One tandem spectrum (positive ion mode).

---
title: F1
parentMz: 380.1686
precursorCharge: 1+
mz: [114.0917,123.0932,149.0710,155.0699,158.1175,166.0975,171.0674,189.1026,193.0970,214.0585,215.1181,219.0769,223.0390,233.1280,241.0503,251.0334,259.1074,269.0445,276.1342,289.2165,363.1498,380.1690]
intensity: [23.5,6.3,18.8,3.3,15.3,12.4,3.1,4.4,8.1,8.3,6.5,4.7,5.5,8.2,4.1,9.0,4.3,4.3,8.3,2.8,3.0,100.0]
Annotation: C18H23N5NaO3+; most likely C18H23N5O3 as [M+Na]+. No structure assigned. This ion alone may not settle the call. Retention 2.5 min.
Peaks: 114.0917: C6H12NO+; 149.0710: C8H9N2O+; 158.1175: C8H16NO2+; 166.0975: C8H12N3O+; 171.0674: C9H7N4+; 189.1026: C11H13N2O+; 193.0970: C10H13N2O2+; 214.0585: C9H9N3NaO2+; 215.1181: C13H15N2O+; 219.0769: C11H11N2O3+; 380.1690: C18H23N5NaO3+ (precursor)

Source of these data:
Organism: Homo sapiens
MS platform: Q Exactive
Study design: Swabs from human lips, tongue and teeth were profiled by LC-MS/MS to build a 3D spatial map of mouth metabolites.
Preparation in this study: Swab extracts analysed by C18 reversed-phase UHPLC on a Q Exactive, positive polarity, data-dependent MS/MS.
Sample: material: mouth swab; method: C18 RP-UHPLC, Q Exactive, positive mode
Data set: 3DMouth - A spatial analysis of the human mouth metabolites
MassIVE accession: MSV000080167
